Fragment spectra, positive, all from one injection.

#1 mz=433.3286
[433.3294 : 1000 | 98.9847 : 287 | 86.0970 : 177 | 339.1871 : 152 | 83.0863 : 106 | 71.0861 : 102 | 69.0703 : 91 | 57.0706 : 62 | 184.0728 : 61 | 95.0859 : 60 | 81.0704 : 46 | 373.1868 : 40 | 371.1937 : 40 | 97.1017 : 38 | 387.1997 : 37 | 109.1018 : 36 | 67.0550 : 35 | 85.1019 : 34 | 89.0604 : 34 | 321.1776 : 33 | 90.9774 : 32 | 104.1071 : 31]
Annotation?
Small ions: 86.0970 C5H12N+, 83.0863 C6H11+, 71.0861 C5H11+, 69.0703 C5H9+, 57.0706 C4H9+. Formula: undetermined. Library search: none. Elutes at 2217 s.

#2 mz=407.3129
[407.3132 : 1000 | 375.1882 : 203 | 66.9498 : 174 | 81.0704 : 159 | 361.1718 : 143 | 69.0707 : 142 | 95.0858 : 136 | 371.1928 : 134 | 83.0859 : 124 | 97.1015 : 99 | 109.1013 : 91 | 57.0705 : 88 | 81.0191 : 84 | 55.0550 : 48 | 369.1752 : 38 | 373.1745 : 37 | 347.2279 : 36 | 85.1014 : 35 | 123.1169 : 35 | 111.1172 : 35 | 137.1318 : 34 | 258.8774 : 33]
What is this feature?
Best ion formula, uncertain: C23H44NaO4+. This ion alone may not settle the call. Estimated probability 0.60. Elutes at 2217 s.

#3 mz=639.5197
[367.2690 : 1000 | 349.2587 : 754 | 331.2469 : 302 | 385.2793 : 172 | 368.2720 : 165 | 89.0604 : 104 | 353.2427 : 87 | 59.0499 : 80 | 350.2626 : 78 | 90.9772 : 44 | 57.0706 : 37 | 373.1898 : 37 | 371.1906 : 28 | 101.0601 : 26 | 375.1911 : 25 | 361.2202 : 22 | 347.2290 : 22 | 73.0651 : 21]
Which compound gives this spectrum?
Small ions: 89.0604 C4H9O2+, 59.0499 C3H7O+. Formula: undetermined. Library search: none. Elutes at 2217 s.

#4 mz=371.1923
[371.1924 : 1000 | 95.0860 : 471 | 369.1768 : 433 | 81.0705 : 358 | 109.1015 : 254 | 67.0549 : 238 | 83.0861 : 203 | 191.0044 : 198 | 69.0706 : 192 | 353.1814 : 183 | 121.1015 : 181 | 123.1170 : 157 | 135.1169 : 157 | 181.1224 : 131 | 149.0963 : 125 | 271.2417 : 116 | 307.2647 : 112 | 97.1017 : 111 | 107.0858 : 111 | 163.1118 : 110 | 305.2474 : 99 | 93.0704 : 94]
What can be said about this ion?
Small ions: 109.1015 C8H13+, 95.0860 C7H11+, 83.0861 C6H11+, 81.0705 C6H9+, 67.0549 C5H7+. Ranked ion formulas (unconfirmed): C15H31O10+, score 0.68; C16H27N4O6+, score 0.27. Top candidate: [M+H]+ of C15H30O10. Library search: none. Elutes at 2218 s.

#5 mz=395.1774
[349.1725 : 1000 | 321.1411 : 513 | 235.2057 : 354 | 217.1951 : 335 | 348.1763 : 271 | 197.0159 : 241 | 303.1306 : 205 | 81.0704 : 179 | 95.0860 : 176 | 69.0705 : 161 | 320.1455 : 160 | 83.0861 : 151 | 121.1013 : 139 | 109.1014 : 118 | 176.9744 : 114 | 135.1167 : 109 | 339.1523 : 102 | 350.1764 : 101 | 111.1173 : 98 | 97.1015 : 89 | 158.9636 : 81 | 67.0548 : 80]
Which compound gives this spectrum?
Neutral losses: CH2O2 to 349.1725, C2H5NO2 to 320.1455. Small ions: 121.1013 C9H13+, 95.0860 C7H11+, 83.0861 C6H11+, 81.0704 C6H9+, 69.0705 C5H9+. Ranked ion formulas (unconfirmed): C25H28ClO2+, score 0.12. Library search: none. Elutes at 2218 s.

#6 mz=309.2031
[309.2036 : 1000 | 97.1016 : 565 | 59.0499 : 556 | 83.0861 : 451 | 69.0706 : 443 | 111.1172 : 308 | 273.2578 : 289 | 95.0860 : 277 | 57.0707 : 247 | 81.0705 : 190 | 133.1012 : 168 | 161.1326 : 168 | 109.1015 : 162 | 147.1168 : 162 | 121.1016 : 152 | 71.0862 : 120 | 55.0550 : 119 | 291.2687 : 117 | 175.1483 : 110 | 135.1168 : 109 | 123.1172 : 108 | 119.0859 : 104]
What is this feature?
Best ion formula, uncertain: C16H30NaO4+. Estimated probability 0.64. Elutes at 2218 s.
Chance of each structure for C16H30O4 [M+Na]+: 3-butanoyloxydodecanoic acid, CCCCCCCCCC(CC(=O)O)OC(=O)CCC (0.20); none of these (0.80)

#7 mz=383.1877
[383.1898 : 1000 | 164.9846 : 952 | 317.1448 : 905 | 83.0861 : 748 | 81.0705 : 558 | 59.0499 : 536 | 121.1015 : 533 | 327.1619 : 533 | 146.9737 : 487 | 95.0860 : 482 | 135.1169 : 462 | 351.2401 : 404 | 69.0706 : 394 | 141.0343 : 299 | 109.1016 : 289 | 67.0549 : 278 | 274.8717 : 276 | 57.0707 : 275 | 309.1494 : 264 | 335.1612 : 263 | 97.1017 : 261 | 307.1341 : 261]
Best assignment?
Small ions: 135.1169 C10H15+, 121.1015 C9H13+, 95.0860 C7H11+, 83.0861 C6H11+, 81.0705 C6H9+. Formula: undetermined. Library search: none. Elutes at 2219 s.

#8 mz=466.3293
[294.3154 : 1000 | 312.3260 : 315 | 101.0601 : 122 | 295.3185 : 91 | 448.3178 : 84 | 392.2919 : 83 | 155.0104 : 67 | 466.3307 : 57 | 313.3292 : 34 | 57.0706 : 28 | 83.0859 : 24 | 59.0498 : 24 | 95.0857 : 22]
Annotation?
Likely formula C23H48NO6P ([M+H]+, ion C23H49NO6P+). Likely class: Glycerophospholipids. Estimated probability 0.96. Elutes at 2219 s.

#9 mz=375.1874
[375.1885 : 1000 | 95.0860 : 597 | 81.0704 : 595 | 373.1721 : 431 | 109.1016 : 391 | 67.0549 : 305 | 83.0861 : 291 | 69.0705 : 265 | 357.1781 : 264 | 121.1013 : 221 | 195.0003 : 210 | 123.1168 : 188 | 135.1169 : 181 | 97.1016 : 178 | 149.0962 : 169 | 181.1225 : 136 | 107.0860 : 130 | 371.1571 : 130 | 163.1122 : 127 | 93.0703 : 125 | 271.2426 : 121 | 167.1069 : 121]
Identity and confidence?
Neutral losses: H2O to 357.1781. Small ions: 109.1016 C8H13+, 95.0860 C7H11+, 83.0861 C6H11+, 81.0704 C6H9+, 67.0549 C5H7+. Ranked ion formulas (unconfirmed): C15H27N4O7+, score 0.73; C21H25F2N2O2+, score 0.13. Top candidate: [M+H]+ of C15H26N4O7. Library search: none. Elutes at 2219 s.

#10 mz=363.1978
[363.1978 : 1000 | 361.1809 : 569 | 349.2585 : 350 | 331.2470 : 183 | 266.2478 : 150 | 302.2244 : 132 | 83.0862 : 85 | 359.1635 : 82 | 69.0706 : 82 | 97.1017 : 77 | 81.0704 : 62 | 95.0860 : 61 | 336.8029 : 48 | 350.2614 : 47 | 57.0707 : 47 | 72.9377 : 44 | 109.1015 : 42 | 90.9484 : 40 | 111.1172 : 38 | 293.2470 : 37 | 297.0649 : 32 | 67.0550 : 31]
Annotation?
Small ions: 97.1017 C7H13+, 95.0860 C7H11+, 83.0862 C6H11+, 81.0704 C6H9+, 69.0706 C5H9+. Formula: undetermined. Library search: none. Elutes at 2219 s.

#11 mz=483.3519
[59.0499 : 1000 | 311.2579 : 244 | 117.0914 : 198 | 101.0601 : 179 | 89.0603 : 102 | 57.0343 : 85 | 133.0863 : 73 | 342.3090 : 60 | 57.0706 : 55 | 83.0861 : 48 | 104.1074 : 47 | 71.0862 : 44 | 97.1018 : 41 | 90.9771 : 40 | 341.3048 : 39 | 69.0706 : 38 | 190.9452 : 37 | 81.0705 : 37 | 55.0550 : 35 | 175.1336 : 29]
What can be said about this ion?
[M+H]+ of C24H50O9; probably PPG (8), CC(O)COC(C)COC(C)COC(C)COC(C)COC(C)COC(C)COC(C)CO or a near isomer. Likely class: Organooxygen compounds. Estimated probability 0.81. Elutes at 2219 s.
Chance of each structure for C24H50O9 [M+H]+: PPG (8), CC(O)COC(C)COC(C)COC(C)COC(C)COC(C)COC(C)COC(C)CO (0.23); CC(O)COC(C)COC(C)COC(C)COCC(C)OCC(C)OCC(C)OCC(C)O (0.13); none of these (0.64)

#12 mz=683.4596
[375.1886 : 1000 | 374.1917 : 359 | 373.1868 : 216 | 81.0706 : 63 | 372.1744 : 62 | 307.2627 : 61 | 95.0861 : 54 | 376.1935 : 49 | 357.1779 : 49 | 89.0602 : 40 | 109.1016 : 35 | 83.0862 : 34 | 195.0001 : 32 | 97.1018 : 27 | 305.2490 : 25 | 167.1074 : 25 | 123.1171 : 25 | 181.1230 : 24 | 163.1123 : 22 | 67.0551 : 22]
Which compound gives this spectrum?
Small ions: 95.0861 C7H11+, 81.0706 C6H9+. Formula: undetermined. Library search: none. Elutes at 2220 s.

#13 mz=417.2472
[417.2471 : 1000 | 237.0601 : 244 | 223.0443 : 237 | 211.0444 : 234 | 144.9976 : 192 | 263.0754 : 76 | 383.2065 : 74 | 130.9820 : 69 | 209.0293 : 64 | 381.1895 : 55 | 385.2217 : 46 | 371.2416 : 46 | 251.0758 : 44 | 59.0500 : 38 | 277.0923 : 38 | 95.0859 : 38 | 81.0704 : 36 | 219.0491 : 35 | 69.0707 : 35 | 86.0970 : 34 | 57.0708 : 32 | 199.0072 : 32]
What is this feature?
Neutral losses: CH4O to 385.2217. Small ions: 95.0859 C7H11+, 86.0970 C5H12N+, 81.0704 C6H9+, 69.0707 C5H9+. Formula: undetermined. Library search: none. Elutes at 2221 s.

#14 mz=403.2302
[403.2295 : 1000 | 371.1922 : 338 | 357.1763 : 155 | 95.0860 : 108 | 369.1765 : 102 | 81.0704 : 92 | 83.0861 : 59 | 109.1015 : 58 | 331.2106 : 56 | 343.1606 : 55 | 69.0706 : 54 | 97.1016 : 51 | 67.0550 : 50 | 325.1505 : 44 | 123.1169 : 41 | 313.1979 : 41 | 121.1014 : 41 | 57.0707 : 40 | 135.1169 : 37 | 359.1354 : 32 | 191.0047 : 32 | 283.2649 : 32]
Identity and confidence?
Reads as metal adduct ion. Estimated probability 0.53. Elutes at 2221 s.

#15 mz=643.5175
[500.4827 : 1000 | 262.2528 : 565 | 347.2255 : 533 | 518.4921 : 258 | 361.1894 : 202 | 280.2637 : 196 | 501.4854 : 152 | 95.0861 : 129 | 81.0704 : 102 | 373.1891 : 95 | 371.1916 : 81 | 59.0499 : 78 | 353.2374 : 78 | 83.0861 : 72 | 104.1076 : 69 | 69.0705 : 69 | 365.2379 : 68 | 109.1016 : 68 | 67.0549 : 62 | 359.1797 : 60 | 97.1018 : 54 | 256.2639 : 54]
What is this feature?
Likely formula C36H71N2O5P ([M+H]+, ion C36H72N2O5P+). A better scan would help confirm this. Estimated probability 0.82. Elutes at 2221 s.
Chance of each structure for C36H71N2O5P [M+H]+: CCCCCCCCCC=CCCC=CC(O)C(COP(=O)(O)CCN)NC(=O)CCCCCCCCCCCCCCC (0.37); none of these (0.63)

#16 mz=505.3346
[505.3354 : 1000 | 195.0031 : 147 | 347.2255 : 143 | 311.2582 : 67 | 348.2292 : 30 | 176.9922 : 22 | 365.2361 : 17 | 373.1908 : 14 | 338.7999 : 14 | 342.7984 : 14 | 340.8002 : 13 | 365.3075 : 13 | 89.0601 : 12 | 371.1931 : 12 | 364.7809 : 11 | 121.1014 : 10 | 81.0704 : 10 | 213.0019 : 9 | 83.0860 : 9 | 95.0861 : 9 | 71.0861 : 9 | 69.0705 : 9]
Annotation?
Best ion formula, uncertain: C24H50NaO9+. This ion alone may not settle the call. Elutes at 2221 s.

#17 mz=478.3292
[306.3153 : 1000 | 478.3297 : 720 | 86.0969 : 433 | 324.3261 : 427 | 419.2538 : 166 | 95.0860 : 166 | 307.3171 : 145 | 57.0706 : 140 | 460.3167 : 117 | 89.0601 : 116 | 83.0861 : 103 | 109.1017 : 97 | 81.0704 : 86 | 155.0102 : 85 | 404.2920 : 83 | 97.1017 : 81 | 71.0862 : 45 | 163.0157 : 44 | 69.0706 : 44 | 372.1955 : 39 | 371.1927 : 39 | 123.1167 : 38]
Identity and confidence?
A weak lead: LPE O-19:2, C24H48NO6P, [M+H]+. Estimated probability 0.68. Elutes at 2221 s.

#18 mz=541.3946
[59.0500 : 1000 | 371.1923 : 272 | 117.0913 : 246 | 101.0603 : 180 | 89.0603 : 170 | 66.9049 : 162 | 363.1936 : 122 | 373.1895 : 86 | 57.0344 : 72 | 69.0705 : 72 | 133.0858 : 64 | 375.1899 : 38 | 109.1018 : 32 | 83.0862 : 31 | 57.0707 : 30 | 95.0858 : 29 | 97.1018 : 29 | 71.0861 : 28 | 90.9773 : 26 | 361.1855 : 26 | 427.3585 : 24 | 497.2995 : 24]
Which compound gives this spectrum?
[M+H]+ of C27H56O10; best candidate, uncertain: PPG (9), CC(O)COC(C)COC(C)COC(C)COC(C)COC(C)COC(C)COC(C)COC(C)CO. Likely class: Organooxygen compounds. Estimated probability 0.52. Elutes at 2222 s.
Chance of each structure for C27H56O10 [M+H]+: PPG (9), CC(O)COC(C)COC(C)COC(C)COC(C)COC(C)COC(C)COC(C)COC(C)CO (0.52); none of these (0.48)

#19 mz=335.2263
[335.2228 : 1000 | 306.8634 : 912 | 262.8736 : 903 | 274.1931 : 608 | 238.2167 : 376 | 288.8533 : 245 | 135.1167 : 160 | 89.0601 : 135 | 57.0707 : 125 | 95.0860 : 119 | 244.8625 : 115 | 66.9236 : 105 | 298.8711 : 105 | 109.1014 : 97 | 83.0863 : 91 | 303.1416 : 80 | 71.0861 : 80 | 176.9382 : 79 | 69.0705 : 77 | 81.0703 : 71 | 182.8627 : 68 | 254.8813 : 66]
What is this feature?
Small ions: 135.1167 C10H15+, 109.1014 C8H13+, 95.0860 C7H11+, 89.0601 C4H9O2+, 83.0863 C6H11+. Formula: undetermined. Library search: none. Elutes at 2223 s.

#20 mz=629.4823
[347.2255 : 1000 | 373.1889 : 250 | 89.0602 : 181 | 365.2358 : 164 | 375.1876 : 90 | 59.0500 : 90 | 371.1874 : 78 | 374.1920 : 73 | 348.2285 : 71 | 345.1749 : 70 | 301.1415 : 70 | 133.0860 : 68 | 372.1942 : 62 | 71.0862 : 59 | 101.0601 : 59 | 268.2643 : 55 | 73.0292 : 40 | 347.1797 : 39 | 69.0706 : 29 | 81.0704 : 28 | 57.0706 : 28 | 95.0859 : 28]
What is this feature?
Small ions: 133.0860 C6H13O3+, 101.0601 C5H9O2+, 89.0602 C4H9O2+, 71.0862 C5H11+. Possible markers: 89.0602 (polyethylene glycol unit). Formula: undetermined. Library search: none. Elutes at 2223 s.

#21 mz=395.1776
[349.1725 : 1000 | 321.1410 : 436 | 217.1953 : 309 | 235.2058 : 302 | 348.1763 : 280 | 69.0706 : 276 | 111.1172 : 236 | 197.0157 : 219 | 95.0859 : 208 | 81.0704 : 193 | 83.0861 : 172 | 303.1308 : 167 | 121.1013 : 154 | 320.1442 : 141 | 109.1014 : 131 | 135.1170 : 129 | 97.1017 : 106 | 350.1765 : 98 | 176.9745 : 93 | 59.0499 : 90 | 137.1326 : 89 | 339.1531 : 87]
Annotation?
Neutral losses: CH2O2 to 349.1725. Small ions: 111.1172 C8H15+, 95.0859 C7H11+, 83.0861 C6H11+, 81.0704 C6H9+, 69.0706 C5H9+. Formula: undetermined. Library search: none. Elutes at 2223 s.

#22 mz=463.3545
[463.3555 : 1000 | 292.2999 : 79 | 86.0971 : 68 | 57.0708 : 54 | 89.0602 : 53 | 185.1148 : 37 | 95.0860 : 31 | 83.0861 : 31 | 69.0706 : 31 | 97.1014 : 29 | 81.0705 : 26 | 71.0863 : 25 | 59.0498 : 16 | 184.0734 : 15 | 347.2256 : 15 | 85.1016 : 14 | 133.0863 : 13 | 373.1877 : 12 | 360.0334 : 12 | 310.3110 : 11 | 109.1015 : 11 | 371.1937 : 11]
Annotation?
Small ions: 95.0860 C7H11+, 89.0602 C4H9O2+, 86.0971 C5H12N+, 83.0861 C6H11+, 69.0706 C5H9+. Possible markers: 89.0602 (polyethylene glycol unit). Formula: undetermined. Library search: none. Elutes at 2224 s.

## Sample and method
Species: Bathymodiolus azoricus
MS platform: Q Exactive
Study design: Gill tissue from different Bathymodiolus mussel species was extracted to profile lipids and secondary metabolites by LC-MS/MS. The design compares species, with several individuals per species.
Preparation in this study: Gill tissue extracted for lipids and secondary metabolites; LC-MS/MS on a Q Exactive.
Material: gill tissue
Study: Bathymodiolus comp
